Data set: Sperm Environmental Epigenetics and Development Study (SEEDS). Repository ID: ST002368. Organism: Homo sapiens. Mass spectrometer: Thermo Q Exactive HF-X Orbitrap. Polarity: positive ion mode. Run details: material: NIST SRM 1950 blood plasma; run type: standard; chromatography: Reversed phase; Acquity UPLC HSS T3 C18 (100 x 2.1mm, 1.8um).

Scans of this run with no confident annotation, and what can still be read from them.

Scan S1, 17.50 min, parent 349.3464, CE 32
55.0544 42 C4H7+
69.0699 86 C5H9+
81.0699 59 C6H9+
83.0858 92 C6H11+
95.0856 91 C7H11+
97.1010 100 C7H13+
109.1015 70 C8H13+
111.1170 54 C8H15+
200.8783 41
216.8749 40
218.8888 45
272.9823 99
320.9630 62
331.3344 74
ID: Ion C24H45O+, likely [M+H-H2O]+ of C24H46O2; structure open. Class: Fatty Acyls. Confidence 0.81. The spectrum may be mixed.

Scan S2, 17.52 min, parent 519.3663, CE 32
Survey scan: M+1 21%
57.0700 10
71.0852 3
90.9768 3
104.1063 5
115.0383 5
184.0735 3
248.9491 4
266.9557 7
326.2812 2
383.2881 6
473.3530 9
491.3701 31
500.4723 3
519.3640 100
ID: Low-mass fragments fit 71.0852 C5H11+, 57.0700 C4H9+. No confident formula. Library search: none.

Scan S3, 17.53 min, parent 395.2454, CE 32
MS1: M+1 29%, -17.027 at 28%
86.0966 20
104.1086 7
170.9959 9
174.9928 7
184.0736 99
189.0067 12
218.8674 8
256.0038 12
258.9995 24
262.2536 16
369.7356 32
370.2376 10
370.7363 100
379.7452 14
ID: Low-mass fragments fit 86.0966 C5H12N+. No confident formula. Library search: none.

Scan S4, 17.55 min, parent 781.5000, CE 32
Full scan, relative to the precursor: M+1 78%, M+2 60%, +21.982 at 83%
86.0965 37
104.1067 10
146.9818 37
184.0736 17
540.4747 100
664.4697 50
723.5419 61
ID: Low-mass fragments fit 104.1067 C5H14NO+, 86.0965 C5H12N+. No confident formula. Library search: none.

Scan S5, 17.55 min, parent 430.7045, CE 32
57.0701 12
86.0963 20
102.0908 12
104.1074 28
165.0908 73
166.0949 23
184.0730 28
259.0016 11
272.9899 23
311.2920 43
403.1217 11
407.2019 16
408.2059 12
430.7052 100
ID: Low-mass fragments fit 104.1074 C5H14NO+, 86.0963 C5H12N+, 57.0701 C4H9+. Commonly read as 104.1074 (choline), though other structures fit. No confident formula. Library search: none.

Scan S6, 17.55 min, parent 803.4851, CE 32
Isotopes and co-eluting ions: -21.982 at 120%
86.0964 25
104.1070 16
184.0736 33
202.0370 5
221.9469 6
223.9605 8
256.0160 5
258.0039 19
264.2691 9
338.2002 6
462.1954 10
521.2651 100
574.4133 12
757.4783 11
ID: Precursor loses CH2O2 to 757.4783. Low-mass fragments fit 104.1070 C5H14NO+, 86.0964 C5H12N+. Commonly read as 104.1070 (choline), though other structures fit. No confident formula. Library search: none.

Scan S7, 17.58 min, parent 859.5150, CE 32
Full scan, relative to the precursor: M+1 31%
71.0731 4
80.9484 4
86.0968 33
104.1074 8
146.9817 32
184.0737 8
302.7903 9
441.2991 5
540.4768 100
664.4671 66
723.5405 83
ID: Low-mass fragments fit 104.1074 C5H14NO+, 86.0968 C5H12N+. No confident formula. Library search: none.

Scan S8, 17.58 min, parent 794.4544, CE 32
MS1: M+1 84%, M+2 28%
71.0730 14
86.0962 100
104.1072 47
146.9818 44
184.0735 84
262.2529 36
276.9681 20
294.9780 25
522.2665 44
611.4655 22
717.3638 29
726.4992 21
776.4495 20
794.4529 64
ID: Low-mass fragments fit 104.1072 C5H14NO+, 86.0962 C5H12N+. Commonly read as 104.1072 (choline), though other structures fit. No confident formula. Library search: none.

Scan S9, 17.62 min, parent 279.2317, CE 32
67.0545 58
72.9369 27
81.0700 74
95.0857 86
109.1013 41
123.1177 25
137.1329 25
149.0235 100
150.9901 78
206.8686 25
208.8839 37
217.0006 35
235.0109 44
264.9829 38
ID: Low-mass fragments fit 137.1329 C10H17+, 109.1013 C8H13+, 95.0857 C7H11+, 81.0700 C6H9+, 67.0545 C5H7+. No confident formula. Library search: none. The spectrum may be mixed.

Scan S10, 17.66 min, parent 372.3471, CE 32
57.0702 9 C4H9+
86.0966 9 C5H12N+
184.0730 14
203.8749 7
221.8840 6
256.0000 15
283.2629 100 C18H35O2+ (C4H11NO lost)
305.9457 14
311.9318 10
313.3039 6
323.9501 18
363.2368 27
363.7438 10
372.3523 29
ID: Ion formula probably C22H46NO3+. Confidence 0.65. The spectrum may be mixed.

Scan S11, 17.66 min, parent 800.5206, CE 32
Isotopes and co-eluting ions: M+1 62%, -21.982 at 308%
86.0964 35 C5H12N+
95.0860 5 C7H11+
104.1071 7 C5H14NO+
125.0000 6
144.0408 4
146.9816 41 C2H5NaO4P+
184.0731 100
184.1084 7
595.4891 5 C43H63O+
617.4532 39
741.4539 12
800.5300 15 C44H76NNaO8P+ precursor
ID: Ion formula probably C44H76NNaO8P+. Class: Glycerophospholipids. Confidence 0.81.

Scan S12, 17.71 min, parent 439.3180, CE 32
90.9773 5
173.0209 100 C8H6NaO3+
173.0547 5
390.9309 5
ID: Ion formula probably C27H44NaO3+. Confidence 0.52. The spectrum may be mixed.
Structure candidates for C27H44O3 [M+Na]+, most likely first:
  Calcitriol, C=C1C(=CC=C2CCCC3(C)C2CCC3C(C)CCCC(C)(C)O)CC(O)CC1O, p=0.10
  other, p=0.90

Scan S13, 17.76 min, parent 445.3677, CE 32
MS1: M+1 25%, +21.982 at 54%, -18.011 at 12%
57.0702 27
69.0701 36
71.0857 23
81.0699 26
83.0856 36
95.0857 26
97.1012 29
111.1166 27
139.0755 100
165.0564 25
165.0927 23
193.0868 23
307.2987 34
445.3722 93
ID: Formula candidates: C29H49O3+ (81% of fragment height). Under C29H49O3+: assigned ions: 193.0868 C11H13O3+, 139.0755 C8H11O2+, 111.1166 C8H15+, 97.1012 C7H13+, 95.0857 C7H11+, 83.0856 C6H11+, 81.0699 C6H9+, 71.0857 C5H11+, 69.0701 C5H9+, 57.0702 C4H9+. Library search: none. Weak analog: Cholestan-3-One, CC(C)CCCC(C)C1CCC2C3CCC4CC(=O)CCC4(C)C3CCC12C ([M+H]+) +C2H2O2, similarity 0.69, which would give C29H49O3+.

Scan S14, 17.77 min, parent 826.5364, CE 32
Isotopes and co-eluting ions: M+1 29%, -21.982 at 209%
67.0543 8 C5H7+
71.0731 5
79.0542 6 C6H7+
81.0692 8 C6H9+
86.0965 56 C5H12N+
91.0541 8 C7H7+
93.0698 8 C7H9+
95.0851 7 C7H11+
104.1070 6 C5H14NO+
146.9818 84 C2H5NaO4P+
184.0739 27
621.4844 12
643.4700 100
767.4600 44
ID: Ion C46H78NNaO8P+, likely [M+Na]+ of C46H78NO8P; structure open. Class: Glycerophospholipids. Confidence 0.81.

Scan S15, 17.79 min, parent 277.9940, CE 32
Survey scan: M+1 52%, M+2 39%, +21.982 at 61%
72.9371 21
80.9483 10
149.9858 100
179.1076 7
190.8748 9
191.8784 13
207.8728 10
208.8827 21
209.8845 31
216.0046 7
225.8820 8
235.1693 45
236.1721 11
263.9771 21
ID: Reads as inorganic or metal-containing ion. Confidence 0.80.

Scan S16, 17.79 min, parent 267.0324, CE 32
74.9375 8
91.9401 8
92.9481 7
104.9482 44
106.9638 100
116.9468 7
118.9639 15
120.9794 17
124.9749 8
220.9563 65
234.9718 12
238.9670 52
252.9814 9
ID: Reads as inorganic or metal-containing ion. Confidence 0.80. The spectrum may be mixed.

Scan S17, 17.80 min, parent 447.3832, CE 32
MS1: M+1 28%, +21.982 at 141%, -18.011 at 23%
107.0855 7 C8H11+
135.0804 32 C9H11O+
163.0757 20 C10H11O2+
165.0911 100 C10H13O2+
181.0858 8 C10H13O3+
429.3726 30 C29H49O2+ (H2O lost)
ID: [M+H]+ of C29H50O3; a weak lead is Tocopherylquinone, CC1=C(C)C(=O)C(CCC(C)(O)CCCC(C)CCCC(C)CCCC(C)C)=C(C)C1=O or something close to it. Class: Prenol lipids. Confidence 0.51.
Structure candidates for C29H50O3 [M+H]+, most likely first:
  Tocopherylquinone, CC1=C(C)C(=O)C(CCC(C)(O)CCCC(C)CCCC(C)CCCC(C)C)=C(C)C1=O, p=0.51
  CC1=C(C)C(=O)C2(CCC(C)CCCC(C)CCCC(C)CCCC(C)C)OC2(C)C1=O, p=0.06
  CC1=C(C)C2=C(CCC(C)(CCCC(C)CCCC(C)CCCC(C)C)O2)C(C)(O)C1=O, p=0.06
  Cc1c(O)c(C)c2c(c1CO)OC(C)(CCCC(C)CCCC(C)CCCC(C)C)CC2, p=0.05
  CC1=C(C)C(C)(O)C(=O)C2=C1OC(C)(CCCC(C)CCCC(C)CCCC(C)C)CC2, p=0.04
  other, p=0.28

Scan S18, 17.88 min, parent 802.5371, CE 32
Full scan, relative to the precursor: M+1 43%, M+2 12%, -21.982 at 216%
57.0702 6 C4H9+
71.0731 6
71.0858 5 C5H11+
81.0699 5 C6H9+
86.0965 52 C5H12N+
91.0543 7 C7H7+
95.0858 8 C7H11+
146.9819 100 C2H5NaO4P+
313.2745 9 C19H37O3+
487.2200 5
597.4902 6 C39H65O4+
619.4701 88
743.4623 34 C41H69NaO8P+ (C3H9N lost)
802.5356 26 C44H78NNaO8P+ precursor
ID: The ion is C44H78NNaO8P+. Class: Glycerophospholipids. Confidence 0.97.

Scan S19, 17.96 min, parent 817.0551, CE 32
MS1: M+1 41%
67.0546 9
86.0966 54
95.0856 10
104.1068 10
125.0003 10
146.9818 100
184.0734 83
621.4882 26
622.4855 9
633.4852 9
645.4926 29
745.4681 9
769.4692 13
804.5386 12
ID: Low-mass fragments fit 104.1068 C5H14NO+, 95.0856 C7H11+, 86.0966 C5H12N+, 67.0546 C5H7+. No confident formula. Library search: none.

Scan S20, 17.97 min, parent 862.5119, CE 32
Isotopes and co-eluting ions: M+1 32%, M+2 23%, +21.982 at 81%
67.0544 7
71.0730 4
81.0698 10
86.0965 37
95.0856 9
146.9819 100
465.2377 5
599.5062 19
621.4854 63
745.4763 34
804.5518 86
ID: Low-mass fragments fit 95.0856 C7H11+, 86.0965 C5H12N+, 81.0698 C6H9+, 67.0544 C5H7+. No confident formula. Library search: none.

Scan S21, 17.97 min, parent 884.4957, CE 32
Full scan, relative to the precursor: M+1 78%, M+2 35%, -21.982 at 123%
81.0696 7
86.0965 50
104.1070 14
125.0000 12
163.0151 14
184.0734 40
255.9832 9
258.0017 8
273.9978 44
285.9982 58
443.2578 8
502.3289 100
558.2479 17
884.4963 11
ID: Low-mass fragments fit 104.1070 C5H14NO+, 86.0965 C5H12N+, 81.0696 C6H9+. No confident formula. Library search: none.

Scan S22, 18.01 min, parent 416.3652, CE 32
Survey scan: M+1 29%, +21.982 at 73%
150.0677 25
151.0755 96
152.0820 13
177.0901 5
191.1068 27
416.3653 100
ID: Low-mass fragments fit 152.0820 C7H10N3O+, 151.0755 C9H11O2+. Formula candidates: C24H51NO2P+ (76% of fragment height). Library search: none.

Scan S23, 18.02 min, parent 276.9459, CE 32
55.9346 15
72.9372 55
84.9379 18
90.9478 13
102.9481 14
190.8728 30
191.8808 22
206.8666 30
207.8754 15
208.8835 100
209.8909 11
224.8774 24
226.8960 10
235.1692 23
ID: Reads as inorganic or metal-containing ion. Confidence 0.80.

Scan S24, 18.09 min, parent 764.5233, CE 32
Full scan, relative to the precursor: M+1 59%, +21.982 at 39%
57.0702 4 C4H9+
67.0543 5 C5H7+
79.0543 4 C6H7+
81.0699 5 C6H9+
86.0965 10 C5H12N+
91.0543 6 C7H7+
95.0855 6 C7H11+
125.0001 8 C2H6O4P+
184.0734 100 C5H15NO4P+
623.5034 33 C41H67O4+
ID: Ion formula probably C43H75NO8P+. Class: Glycerophospholipids. Confidence 0.76.

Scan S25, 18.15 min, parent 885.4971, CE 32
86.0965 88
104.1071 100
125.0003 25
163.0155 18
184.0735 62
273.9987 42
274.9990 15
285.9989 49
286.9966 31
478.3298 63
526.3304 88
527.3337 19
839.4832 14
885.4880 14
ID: Low-mass fragments fit 104.1071 C5H14NO+, 86.0965 C5H12N+. Commonly read as 104.1071 (choline), though other structures fit. No confident formula. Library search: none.

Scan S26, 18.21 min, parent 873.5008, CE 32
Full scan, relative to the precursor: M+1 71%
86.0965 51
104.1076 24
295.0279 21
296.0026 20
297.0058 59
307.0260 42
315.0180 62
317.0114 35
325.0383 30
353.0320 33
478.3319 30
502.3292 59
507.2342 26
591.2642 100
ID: Low-mass fragments fit 104.1076 C5H14NO+, 86.0965 C5H12N+. Commonly read as 104.1076 (choline), though other structures fit. No confident formula. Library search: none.

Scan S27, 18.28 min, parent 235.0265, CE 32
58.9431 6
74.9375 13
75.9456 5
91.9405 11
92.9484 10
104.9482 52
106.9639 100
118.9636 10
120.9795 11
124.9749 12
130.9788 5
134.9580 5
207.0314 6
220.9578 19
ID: Reads as inorganic or metal-containing ion. Confidence 0.80. The spectrum may be mixed.

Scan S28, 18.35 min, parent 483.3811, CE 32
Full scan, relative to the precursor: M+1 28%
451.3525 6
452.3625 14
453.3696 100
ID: Precursor loses CH2O to 453.3696. Formula candidates: C27H51N2O5+ (82% of fragment height). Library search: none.

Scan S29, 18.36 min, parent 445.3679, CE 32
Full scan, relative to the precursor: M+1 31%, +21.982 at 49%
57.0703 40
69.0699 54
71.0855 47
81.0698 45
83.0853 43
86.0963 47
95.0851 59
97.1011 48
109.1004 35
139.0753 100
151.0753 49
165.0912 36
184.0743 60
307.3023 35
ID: Low-mass fragments fit 97.1011 C7H13+, 95.0851 C7H11+, 86.0963 C5H12N+, 83.0853 C6H11+, 81.0698 C6H9+, 71.0855 C5H11+, 69.0699 C5H9+, 57.0703 C4H9+. No confident formula. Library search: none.
